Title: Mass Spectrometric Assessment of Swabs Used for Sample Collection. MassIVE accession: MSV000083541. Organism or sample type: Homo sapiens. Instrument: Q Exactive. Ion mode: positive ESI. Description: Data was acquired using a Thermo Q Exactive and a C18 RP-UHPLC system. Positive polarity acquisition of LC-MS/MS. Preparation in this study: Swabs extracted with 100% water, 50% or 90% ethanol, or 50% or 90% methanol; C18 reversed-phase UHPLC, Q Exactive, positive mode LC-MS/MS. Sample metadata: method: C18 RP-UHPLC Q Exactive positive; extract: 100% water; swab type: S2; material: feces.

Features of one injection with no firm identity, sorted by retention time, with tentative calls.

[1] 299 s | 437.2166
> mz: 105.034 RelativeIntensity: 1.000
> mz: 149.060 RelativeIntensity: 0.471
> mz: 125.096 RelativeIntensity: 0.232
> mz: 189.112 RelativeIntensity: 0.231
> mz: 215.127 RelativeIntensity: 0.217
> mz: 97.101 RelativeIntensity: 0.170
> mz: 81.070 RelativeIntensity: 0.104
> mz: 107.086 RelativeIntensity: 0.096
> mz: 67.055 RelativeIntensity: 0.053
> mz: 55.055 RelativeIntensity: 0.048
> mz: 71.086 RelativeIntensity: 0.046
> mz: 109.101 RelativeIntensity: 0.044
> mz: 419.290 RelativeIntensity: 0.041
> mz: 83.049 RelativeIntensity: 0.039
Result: Best ion formula, uncertain: C23H33O8+. Confidence 0.63.
Fragment ions: 215.127: C11H19O4+ | 189.112: C9H17O4+ | 149.060: C9H9O2+ | 125.096: C8H13O+ | 109.101: C8H13+ | 107.086: C8H11+ | 105.034: C7H5O+ | 97.101: C7H13+ | 81.070: C6H9+ | 71.086: C5H11+ | 67.055: C5H7+ | 55.055: C4H7+

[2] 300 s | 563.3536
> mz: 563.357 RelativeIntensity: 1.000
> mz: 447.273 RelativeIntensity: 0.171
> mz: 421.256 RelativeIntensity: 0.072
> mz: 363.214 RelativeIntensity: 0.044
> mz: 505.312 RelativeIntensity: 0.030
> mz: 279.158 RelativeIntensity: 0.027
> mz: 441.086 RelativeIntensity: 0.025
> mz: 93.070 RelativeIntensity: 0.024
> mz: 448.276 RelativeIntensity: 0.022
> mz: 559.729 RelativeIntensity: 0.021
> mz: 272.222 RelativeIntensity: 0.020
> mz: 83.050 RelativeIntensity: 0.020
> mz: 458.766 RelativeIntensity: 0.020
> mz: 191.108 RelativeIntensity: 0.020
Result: C30H52NaO8+; most likely C30H52O8 as [M+Na]+. No structure assigned. This scan alone may not settle the call. Confidence 0.71.
Possible structures for C30H52O8 [M+Na]+ (probability): CC(C)(O)C=CCC(C)(O)C1CCC(C)(C2CCC(C3(C)CCC(C(C)(O)CC=CC(C)(C)OO)O3)O2)O1: 15% | other: 85%
Fragment ions: 563.357: C30H52NaO8+ precursor | 505.312: C27H46NaO7+ | 447.273: C24H40NaO6+ | 421.256: C22H38NaO6+ | 363.214: C19H32NaO5+ | 191.108: C12H15O2+ | 93.070: C7H9+ | 83.050: C5H7O+

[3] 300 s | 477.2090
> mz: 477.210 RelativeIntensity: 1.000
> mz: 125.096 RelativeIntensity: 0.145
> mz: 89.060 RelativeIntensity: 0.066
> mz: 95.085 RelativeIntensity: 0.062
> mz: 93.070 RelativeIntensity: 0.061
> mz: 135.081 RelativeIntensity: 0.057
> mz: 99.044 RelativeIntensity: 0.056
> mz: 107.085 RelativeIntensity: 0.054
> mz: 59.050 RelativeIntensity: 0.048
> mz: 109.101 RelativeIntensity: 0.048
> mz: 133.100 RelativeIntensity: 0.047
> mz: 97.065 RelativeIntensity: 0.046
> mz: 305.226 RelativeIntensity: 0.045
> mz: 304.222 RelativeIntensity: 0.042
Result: Low-mass fragments fit 135.081 C9H11O+, 125.096 C8H13O+, 109.101 C8H13+, 107.085 C8H11+, 99.044 C5H7O2+, 97.065 C6H9O+, 95.085 C7H11+, 93.070 C7H9+, 89.060 C4H9O2+, 59.050 C3H7O+. No formula scored well. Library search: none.

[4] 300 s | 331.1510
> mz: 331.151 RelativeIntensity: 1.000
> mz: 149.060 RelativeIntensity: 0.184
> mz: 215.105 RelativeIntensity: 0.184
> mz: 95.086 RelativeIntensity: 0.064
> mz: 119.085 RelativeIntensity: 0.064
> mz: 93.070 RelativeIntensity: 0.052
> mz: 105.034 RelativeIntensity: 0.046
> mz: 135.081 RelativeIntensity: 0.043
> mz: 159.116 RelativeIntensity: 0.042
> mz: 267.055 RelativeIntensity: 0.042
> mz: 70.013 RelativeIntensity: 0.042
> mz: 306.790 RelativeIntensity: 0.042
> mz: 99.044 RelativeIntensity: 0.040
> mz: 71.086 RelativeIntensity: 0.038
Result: Best ion formula, uncertain: C17H24NaO5+. Confidence 0.79.
Fragment ions: 331.151: C17H24NaO5+ precursor | 215.105: C12H16NaO2+ | 159.116: C12H15+ | 149.060: C9H9O2+ | 135.081: C9H11O+ | 119.085: C9H11+ | 105.034: C7H5O+ | 99.044: C5H7O2+ | 95.086: C7H11+ | 93.070: C7H9+ | 71.086: C5H11+

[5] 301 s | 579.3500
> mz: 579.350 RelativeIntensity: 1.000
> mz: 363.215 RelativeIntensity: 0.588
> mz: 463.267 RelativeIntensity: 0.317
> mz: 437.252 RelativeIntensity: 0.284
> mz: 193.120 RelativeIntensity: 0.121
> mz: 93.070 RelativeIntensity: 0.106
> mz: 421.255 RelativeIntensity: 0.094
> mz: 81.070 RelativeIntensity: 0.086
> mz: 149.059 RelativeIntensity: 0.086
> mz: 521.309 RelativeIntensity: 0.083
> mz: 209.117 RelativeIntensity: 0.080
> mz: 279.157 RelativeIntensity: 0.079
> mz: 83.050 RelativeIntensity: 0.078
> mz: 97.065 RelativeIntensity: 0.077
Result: Low-mass fragments fit 97.065 C6H9O+, 93.070 C7H9+, 83.050 C5H7O+, 81.070 C6H9+. Ranked ion formulas (unconfirmed): C30H52NaO9+, score 0.09. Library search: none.

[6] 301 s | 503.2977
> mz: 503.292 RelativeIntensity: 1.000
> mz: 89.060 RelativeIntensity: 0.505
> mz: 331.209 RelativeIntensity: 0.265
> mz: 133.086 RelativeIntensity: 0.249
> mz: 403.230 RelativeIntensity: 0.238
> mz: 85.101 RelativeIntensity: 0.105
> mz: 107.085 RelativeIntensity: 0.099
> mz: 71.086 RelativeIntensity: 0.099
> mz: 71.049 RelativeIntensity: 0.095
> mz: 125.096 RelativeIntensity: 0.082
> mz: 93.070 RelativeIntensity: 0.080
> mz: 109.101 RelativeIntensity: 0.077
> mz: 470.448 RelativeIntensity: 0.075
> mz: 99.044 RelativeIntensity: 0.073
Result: Low-mass fragments fit 133.086 C6H13O3+, 125.096 C8H13O+, 109.101 C8H13+, 107.085 C8H11+, 99.044 C5H7O2+, 93.070 C7H9+, 89.060 C4H9O2+, 85.101 C6H13+, 71.086 C5H11+, 71.049 C4H7O+. No formula scored well. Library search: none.

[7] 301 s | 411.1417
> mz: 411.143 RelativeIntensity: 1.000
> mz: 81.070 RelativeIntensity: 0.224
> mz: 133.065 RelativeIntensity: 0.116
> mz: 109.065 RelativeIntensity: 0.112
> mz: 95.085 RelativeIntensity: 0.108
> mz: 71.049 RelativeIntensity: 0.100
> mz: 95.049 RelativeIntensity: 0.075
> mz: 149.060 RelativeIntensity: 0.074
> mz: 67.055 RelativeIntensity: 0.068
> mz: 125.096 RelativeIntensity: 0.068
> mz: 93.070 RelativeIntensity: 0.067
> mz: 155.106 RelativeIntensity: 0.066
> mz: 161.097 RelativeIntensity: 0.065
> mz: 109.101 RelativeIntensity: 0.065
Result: Best ion formula, uncertain: C21H24NaO7+. Confidence 0.55.
Fragment ions: 411.143: C21H24NaO7+ precursor | 161.097: C11H13O+ | 155.106: C9H15O2+ | 149.060: C9H9O2+ | 133.065: C9H9O+ | 125.096: C8H13O+ | 109.101: C8H13+ | 109.065: C7H9O+ | 95.085: C7H11+ | 95.049: C6H7O+ | 93.070: C7H9+ | 81.070: C6H9+ | 71.049: C4H7O+ | 67.055: C5H7+

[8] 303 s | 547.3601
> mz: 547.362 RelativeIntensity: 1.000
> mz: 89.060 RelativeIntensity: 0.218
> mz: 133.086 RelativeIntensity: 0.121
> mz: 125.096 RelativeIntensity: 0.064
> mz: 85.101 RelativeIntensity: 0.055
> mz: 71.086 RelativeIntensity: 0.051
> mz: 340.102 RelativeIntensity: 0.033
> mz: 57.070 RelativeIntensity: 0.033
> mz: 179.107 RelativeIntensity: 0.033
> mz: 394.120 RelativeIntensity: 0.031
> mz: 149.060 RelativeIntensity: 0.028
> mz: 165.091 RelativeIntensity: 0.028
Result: Best ion formula, uncertain: C32H51O7+. This scan alone may not settle the call. Confidence 0.51.
Fragment ions: 547.362: C32H51O7+ precursor | 179.107: C11H15O2+ | 165.091: C10H13O2+ | 149.060: C9H9O2+ | 125.096: C8H13O+ | 85.101: C6H13+ | 71.086: C5H11+ | 57.070: C4H9+

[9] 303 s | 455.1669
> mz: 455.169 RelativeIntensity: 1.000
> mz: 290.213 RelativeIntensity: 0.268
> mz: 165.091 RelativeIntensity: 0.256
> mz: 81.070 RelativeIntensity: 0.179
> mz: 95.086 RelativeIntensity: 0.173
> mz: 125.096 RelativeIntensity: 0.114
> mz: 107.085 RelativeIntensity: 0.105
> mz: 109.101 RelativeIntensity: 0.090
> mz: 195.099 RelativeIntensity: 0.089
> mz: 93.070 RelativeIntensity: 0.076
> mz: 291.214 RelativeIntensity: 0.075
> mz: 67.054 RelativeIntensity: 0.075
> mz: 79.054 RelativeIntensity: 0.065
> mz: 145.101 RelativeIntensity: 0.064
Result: Best ion formula, uncertain: C23H28NaO8+. Confidence 0.74.
Fragment ions: 455.169: C23H28NaO8+ precursor | 195.099: C9H16NaO3+ | 165.091: C10H13O2+ | 145.101: C11H13+ | 125.096: C8H13O+ | 109.101: C8H13+ | 107.085: C8H11+ | 95.086: C7H11+ | 93.070: C7H9+ | 81.070: C6H9+ | 79.054: C6H7+ | 67.054: C5H7+

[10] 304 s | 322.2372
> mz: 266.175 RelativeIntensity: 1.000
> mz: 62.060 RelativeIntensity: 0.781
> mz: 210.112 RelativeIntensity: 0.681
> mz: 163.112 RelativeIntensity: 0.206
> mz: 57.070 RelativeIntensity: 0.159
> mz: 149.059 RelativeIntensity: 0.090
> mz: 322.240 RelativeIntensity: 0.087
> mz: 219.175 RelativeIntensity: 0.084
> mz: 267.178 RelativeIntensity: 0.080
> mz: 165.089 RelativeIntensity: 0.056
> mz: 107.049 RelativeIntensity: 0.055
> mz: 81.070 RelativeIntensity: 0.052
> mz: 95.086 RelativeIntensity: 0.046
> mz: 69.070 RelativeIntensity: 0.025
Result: [M+H]+ of C19H31NO3; a weak lead is CC(C)(C)c1cc(CCC(=O)NCCO)cc(C(C)(C)C)c1O or something close to it. Confidence 0.50.
Possible structures for C19H31NO3 [M+H]+ (probability): CC(C)(C)c1cc(CCC(=O)NCCO)cc(C(C)(C)C)c1O: 40% | CC(C)(C)c1cc(CCC(=O)OCCN)cc(C(C)(C)C)c1O (in silico): 5% | other: 55%
Fragment ions: 322.240: C19H32NO3+ precursor | 266.175: C15H24NO3+ | 219.175: C15H23O+ | 210.112: C11H16NO3+ | 163.112: C11H15O+ | 149.059: C9H9O2+ | 107.049: C7H7O+ | 95.086: C7H11+ | 81.070: C6H9+ | 62.060: C2H8NO+ | 57.070: C4H9+

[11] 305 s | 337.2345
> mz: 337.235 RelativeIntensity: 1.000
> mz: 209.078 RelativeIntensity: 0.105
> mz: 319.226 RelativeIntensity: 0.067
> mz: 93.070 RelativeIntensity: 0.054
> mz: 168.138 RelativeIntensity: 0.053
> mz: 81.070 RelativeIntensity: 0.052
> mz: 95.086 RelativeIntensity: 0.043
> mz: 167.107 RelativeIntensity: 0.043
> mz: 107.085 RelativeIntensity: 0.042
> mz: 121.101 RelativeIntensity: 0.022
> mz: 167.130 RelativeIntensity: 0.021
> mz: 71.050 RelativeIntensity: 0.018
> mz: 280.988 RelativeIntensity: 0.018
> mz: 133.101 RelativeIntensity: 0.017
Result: C18H34NaO4+; most likely C18H34O4 as [M+Na]+. No structure assigned. This scan alone may not settle the call. Confidence 0.84.
Fragment ions: 337.235: C18H34NaO4+ precursor | 209.078: C9H14NaO4+ | 167.107: C10H15O2+ | 133.101: C10H13+ | 121.101: C9H13+ | 107.085: C8H11+ | 95.086: C7H11+ | 93.070: C7H9+ | 81.070: C6H9+ | 71.050: C4H7O+

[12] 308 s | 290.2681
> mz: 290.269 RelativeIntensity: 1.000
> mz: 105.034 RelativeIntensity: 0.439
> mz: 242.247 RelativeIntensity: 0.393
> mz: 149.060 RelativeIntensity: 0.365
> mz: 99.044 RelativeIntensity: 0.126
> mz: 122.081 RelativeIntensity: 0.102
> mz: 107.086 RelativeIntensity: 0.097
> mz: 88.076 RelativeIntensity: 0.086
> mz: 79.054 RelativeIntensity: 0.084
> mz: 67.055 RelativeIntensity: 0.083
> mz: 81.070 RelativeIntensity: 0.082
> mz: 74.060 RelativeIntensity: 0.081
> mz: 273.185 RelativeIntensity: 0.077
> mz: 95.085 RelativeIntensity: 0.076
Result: C16H36NO3+; most likely C16H35NO3 as [M+H]+. No structure assigned. This scan alone may not settle the call. Confidence 0.80.
Possible structures for C16H35NO3 [M+H]+ (probability): N,N-bis(2-hydroxyethyl)dodecan-1-amine oxide, CCCCCCCCCCCC[N+]([O-])(CCO)CCO: 40% | other: 60%
Fragment ions: 290.269: C16H36NO3+ precursor | 242.247: C15H32NO+ | 122.081: C4H12NO3+ | 107.086: C8H11+ | 99.044: C5H7O2+ | 95.085: C7H11+ | 88.076: C4H10NO+ | 81.070: C6H9+ | 79.054: C6H7+ | 74.060: C3H8NO+ | 67.055: C5H7+

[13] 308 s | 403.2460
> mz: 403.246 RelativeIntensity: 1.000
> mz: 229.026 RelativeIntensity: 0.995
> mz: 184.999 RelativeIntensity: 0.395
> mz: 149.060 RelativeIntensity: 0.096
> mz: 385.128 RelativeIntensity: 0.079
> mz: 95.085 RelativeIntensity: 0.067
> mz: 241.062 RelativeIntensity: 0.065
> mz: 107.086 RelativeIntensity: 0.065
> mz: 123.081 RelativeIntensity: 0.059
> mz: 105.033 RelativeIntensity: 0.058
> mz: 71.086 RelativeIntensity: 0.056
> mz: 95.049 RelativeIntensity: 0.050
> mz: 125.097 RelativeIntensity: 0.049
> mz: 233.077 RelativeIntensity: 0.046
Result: Best ion formula, uncertain: C22H36NaO5+. This scan alone may not settle the call.

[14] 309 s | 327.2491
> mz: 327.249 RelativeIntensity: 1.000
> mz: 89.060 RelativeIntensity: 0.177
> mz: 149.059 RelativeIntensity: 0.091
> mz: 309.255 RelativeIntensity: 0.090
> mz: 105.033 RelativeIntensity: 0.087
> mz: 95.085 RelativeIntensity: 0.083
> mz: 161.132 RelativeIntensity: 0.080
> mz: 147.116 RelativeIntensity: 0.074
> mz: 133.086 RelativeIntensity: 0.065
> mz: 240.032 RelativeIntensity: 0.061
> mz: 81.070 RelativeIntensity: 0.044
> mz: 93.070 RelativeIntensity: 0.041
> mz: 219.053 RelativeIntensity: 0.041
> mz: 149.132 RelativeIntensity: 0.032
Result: Low-mass fragments fit 95.085 C7H11+, 93.070 C7H9+, 89.060 C4H9O2+, 81.070 C6H9+. No formula scored well. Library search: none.

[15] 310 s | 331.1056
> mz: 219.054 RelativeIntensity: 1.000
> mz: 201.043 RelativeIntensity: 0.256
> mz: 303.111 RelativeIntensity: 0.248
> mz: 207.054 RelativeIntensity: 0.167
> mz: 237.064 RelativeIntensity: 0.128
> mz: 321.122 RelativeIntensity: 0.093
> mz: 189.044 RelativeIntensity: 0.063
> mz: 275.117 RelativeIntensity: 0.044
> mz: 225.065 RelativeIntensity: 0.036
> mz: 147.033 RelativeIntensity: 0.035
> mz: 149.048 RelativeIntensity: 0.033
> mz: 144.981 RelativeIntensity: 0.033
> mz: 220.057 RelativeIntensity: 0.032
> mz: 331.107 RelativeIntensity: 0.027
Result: Reads as metal adduct ion. Confidence 0.88.
